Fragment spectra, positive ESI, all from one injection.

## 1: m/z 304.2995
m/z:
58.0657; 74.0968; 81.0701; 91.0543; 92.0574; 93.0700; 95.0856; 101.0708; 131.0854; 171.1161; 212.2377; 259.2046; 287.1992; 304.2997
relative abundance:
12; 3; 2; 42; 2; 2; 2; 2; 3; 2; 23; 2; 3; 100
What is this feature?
[M]+ of C21H38N; a weak lead is Benzododecinium, CCCCCCCCCCCC[N+](C)(C)Cc1ccccc1 or something close to it. Class: Benzene and substituted derivatives. Confidence 0.68. It comes off at 4.1 min.
Assigned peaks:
304.2997 C21H38N+ (precursor)
212.2377 C14H30N+ (C7H8 lost)
131.0854 C10H11+
95.0856 C7H11+
93.0700 C7H9+
91.0543 C7H7+
81.0701 C6H9+
74.0968 C4H12N+
58.0657 C3H8N+
Candidates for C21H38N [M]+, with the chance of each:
Benzododecinium, CCCCCCCCCCCC[N+](C)(C)Cc1ccccc1 (0.68)
not listed (0.32)

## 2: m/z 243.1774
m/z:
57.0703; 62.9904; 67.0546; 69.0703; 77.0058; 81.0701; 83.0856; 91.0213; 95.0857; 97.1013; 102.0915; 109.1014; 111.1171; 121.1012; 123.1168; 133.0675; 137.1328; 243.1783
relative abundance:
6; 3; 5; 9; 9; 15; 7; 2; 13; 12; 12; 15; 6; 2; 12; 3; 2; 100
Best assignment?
Ion C14H27OS+, likely [M+H]+ of C14H26OS; structure open. A better scan would help confirm this. Confidence 0.71. It comes off at 4.1 min.
Assigned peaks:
243.1783 C14H27OS+ (precursor)
137.1328 C10H17+
133.0675 C6H13OS+
123.1168 C9H15+
121.1012 C9H13+
111.1171 C8H15+
109.1014 C8H13+
97.1013 C7H13+
95.0857 C7H11+
91.0213 C3H7OS+
83.0856 C6H11+
81.0701 C6H9+
77.0058 C2H5OS+
69.0703 C5H9+
67.0546 C5H7+
62.9904 CH3OS+
57.0703 C4H9+

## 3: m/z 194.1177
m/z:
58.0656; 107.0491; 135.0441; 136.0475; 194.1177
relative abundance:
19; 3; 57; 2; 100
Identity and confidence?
Ion C11H16NO2+, likely [M]+ of C11H16NO2; structure open. Confidence 0.88. It comes off at 4.1 min.
Assigned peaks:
194.1177 C11H16NO2+ (precursor)
135.0441 C8H7O2+ (C3H9N lost)
107.0491 C7H7O+ (C4H9NO lost)
58.0656 C3H8N+
Candidates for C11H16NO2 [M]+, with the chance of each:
(4-carboxyphenyl)methyl-trimethylazanium, C[N+](C)(C)Cc1ccc(C(=O)O)cc1 (0.57)
(3-carboxyphenyl)methyl-trimethylazanium, C[N+](C)(C)Cc1cccc(C(=O)O)c1 (0.06)
not listed (0.37)

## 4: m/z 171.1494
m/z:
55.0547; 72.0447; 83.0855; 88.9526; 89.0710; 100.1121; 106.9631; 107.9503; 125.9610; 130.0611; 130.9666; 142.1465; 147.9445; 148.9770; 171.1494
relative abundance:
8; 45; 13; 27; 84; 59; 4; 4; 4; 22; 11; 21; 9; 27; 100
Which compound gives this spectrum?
Ion C9H19N2O+, likely [M+H]+ of C9H18N2O; structure open. Confidence 0.90. It comes off at 4.1 min.
Assigned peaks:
171.1494 C9H19N2O+ (precursor)
100.1121 C6H14N+ (C3H5NO lost)
89.0710 C3H9N2O+ (C6H10 lost)
83.0855 C6H11+ (C3H8N2O lost)
72.0447 C3H6NO+ (C6H13N lost)
55.0547 C4H7+
Candidates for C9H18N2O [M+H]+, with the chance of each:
3-Cyclohexyl-1,1-dimethylurea, CN(C)C(=O)NC1CCCCC1 (0.33)
1-Cyclohexyl-3-ethylurea, CCNC(=O)NC1CCCCC1 (0.04)
not listed (0.63)

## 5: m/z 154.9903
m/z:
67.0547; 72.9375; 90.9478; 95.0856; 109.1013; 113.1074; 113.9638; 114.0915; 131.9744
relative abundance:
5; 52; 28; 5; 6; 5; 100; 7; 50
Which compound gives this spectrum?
Reads as inorganic or metal-containing ion. Confidence 0.80. It comes off at 4.2 min.

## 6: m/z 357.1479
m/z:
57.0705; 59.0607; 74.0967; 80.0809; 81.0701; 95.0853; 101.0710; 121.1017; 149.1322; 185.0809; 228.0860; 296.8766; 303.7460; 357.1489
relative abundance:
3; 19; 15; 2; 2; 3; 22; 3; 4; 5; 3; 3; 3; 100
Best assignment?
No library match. Tentative formulas, best first: C16H25N2O5S+ (score 0.24, explains 84%). Small ions: 149.1322 C11H17+, 121.1017 C9H13+, 101.0710 C4H9N2O+, 95.0853 C7H11+, 81.0701 C6H9+, 74.0967 C4H12N+, 59.0607 C2H7N2+, 57.0705 C4H9+. It comes off at 4.2 min.

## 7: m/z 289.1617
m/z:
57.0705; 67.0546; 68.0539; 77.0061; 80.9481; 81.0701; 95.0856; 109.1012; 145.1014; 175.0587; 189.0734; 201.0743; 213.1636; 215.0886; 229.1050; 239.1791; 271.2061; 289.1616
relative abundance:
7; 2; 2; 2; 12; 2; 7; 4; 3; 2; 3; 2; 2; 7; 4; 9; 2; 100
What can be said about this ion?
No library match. No formula scored well. Small ions: 145.1014 C11H13+, 109.1012 C8H13+, 95.0856 C7H11+, 81.0701 C6H9+, 67.0546 C5H7+, 57.0705 C4H9+. It comes off at 4.2 min.

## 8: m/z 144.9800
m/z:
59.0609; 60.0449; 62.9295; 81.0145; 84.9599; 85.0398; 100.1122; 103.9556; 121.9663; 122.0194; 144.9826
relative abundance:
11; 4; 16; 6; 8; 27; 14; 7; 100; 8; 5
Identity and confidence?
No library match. No formula scored well. It comes off at 4.3 min.

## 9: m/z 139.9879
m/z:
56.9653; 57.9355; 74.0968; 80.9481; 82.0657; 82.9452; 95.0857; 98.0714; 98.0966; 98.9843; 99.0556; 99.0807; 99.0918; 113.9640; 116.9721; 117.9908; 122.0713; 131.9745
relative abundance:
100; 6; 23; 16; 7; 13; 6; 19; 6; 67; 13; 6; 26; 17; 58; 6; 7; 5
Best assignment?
Reads as inorganic or metal-containing ion. A better scan would help confirm this. Confidence 0.78. It comes off at 4.3 min.

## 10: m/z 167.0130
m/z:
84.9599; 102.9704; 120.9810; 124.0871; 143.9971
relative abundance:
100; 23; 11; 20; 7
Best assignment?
Likely calcium adduct ion: CaC5H7N2O2+. Confidence 0.89. It comes off at 4.3 min.

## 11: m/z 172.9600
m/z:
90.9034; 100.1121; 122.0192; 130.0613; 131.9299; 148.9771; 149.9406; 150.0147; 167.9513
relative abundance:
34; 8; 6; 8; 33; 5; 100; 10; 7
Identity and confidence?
Reads as inorganic or metal-containing ion. Confidence 0.80. It comes off at 4.4 min.

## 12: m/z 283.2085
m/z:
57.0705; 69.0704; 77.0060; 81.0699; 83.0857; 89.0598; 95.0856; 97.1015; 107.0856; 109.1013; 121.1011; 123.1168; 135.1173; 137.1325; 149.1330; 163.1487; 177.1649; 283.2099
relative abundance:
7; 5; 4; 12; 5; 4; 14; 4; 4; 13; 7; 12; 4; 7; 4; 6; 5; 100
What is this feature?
Best ion formula, uncertain: C17H31OS+. Confidence 0.61. It comes off at 4.4 min.
Assigned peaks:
283.2099 C17H31OS+ (precursor)
177.1649 C13H21+
163.1487 C12H19+
149.1330 C11H17+
137.1325 C10H17+
135.1173 C10H15+
123.1168 C9H15+
121.1011 C9H13+
109.1013 C8H13+
107.0856 C8H11+
97.1015 C7H13+
95.0856 C7H11+
83.0857 C6H11+
81.0699 C6H9+
77.0060 C2H5OS+
69.0704 C5H9+
57.0705 C4H9+

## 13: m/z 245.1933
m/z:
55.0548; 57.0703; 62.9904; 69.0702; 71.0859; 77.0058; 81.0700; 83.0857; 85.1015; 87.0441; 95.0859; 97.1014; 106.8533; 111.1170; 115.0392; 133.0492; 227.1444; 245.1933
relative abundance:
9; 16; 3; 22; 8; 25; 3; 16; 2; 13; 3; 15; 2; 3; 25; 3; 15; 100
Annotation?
Best ion formula, uncertain: C14H29OS+. Confidence 0.81. It comes off at 4.4 min.
Assigned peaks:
245.1933 C14H29OS+ (precursor)
111.1170 C8H15+
97.1014 C7H13+
95.0859 C7H11+
85.1015 C6H13+
83.0857 C6H11+
81.0700 C6H9+
77.0058 C2H5OS+
71.0859 C5H11+
69.0702 C5H9+
62.9904 CH3OS+
57.0703 C4H9+
55.0548 C4H7+

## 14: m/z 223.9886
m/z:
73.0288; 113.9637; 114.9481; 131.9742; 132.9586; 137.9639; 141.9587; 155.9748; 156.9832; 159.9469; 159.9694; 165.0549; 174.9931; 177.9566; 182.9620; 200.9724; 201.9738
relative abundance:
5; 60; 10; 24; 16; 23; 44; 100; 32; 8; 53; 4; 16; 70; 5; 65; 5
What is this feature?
Reads as inorganic or metal-containing ion. Confidence 0.80. It comes off at 4.5 min.

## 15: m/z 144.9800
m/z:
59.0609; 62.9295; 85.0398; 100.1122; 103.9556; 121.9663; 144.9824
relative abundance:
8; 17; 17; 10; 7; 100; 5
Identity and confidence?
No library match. No formula scored well. It comes off at 4.5 min.

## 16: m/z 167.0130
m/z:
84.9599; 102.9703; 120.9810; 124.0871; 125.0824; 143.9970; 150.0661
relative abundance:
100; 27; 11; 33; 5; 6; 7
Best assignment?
Likely calcium adduct ion: CaC5H7N2O2+. Confidence 0.89. It comes off at 4.5 min.

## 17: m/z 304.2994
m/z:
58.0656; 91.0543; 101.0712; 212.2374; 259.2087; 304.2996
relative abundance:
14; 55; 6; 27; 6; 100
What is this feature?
[M]+ of C21H38N; a weak lead is Benzododecinium, CCCCCCCCCCCC[N+](C)(C)Cc1ccccc1 or something close to it. Class: Benzene and substituted derivatives. Confidence 0.68. It comes off at 4.5 min.
Assigned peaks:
304.2996 C21H38N+ (precursor)
212.2374 C14H30N+ (C7H8 lost)
91.0543 C7H7+
58.0656 C3H8N+
Candidates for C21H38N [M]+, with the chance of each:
Benzododecinium, CCCCCCCCCCCC[N+](C)(C)Cc1ccccc1 (0.68)
not listed (0.32)

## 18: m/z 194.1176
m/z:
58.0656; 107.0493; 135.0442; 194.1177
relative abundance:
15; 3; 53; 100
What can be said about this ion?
Ion C11H16NO2+, likely [M]+ of C11H16NO2; structure open. Confidence 0.88. It comes off at 4.5 min.
Assigned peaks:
194.1177 C11H16NO2+ (precursor)
135.0442 C8H7O2+ (C3H9N lost)
107.0493 C7H7O+ (C4H9NO lost)
58.0656 C3H8N+
Candidates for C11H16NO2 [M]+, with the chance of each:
(4-carboxyphenyl)methyl-trimethylazanium, C[N+](C)(C)Cc1ccc(C(=O)O)cc1 (0.57)
(3-carboxyphenyl)methyl-trimethylazanium, C[N+](C)(C)Cc1cccc(C(=O)O)c1 (0.06)
not listed (0.37)

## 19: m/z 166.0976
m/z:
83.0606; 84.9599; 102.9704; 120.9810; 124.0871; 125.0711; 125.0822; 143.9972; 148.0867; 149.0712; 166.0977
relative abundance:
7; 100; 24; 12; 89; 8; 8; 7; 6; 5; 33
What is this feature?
Best ion formula, uncertain: C8H12N3O+. Some main peaks are unassigned, so the spectrum may be mixed. It comes off at 4.6 min.

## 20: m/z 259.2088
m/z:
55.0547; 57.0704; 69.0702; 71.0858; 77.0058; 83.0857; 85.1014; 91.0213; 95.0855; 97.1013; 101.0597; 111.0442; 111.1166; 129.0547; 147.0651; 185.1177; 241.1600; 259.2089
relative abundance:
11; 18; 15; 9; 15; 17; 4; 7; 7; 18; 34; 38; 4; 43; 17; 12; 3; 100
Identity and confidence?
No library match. No formula scored well. Small ions: 111.1166 C8H15+, 97.1013 C7H13+, 85.1014 C6H13+, 83.0857 C6H11+, 71.0858 C5H11+, 69.0702 C5H9+, 57.0704 C4H9+, 55.0547 C4H7+. It comes off at 4.6 min.

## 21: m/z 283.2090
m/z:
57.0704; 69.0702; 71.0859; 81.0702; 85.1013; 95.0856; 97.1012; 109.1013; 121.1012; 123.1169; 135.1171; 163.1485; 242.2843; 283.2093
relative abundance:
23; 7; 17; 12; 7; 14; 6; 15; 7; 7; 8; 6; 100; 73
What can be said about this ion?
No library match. No formula scored well. Small ions: 163.1485 C12H19+, 135.1171 C10H15+, 123.1169 C9H15+, 121.1012 C9H13+, 109.1013 C8H13+, 97.1012 C7H13+, 95.0856 C7H11+, 85.1013 C6H13+, 81.0702 C6H9+, 71.0859 C5H11+, 69.0702 C5H9+, 57.0704 C4H9+. It comes off at 4.6 min.

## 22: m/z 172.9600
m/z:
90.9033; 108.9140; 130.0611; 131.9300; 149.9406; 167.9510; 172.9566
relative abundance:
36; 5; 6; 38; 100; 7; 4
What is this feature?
Reads as inorganic or metal-containing ion. Confidence 0.80. It comes off at 4.6 min.

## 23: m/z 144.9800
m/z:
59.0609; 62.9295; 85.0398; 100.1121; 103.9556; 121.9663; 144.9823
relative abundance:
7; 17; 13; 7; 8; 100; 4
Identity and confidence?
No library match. No formula scored well. It comes off at 4.7 min.

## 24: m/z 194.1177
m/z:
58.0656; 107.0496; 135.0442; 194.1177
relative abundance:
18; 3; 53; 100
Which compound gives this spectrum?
Ion C11H16NO2+, likely [M]+ of C11H16NO2; structure open. Confidence 0.88. It comes off at 4.7 min.
Assigned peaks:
194.1177 C11H16NO2+ (precursor)
135.0442 C8H7O2+ (C3H9N lost)
107.0496 C7H7O+ (C4H9NO lost)
58.0656 C3H8N+
Candidates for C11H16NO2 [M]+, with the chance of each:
(4-carboxyphenyl)methyl-trimethylazanium, C[N+](C)(C)Cc1ccc(C(=O)O)cc1 (0.57)
(3-carboxyphenyl)methyl-trimethylazanium, C[N+](C)(C)Cc1cccc(C(=O)O)c1 (0.06)
not listed (0.37)

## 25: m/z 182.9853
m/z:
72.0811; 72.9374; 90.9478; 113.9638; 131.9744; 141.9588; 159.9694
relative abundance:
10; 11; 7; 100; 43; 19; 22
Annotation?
Reads as inorganic or metal-containing ion. Confidence 0.80. It comes off at 4.7 min.

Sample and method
Source given for the study: environmental samples
MS platform: Q Exactive
Preparation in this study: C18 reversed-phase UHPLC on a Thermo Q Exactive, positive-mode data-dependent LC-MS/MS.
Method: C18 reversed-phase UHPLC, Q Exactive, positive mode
Title: EMP 500 Metabolomics
Tags: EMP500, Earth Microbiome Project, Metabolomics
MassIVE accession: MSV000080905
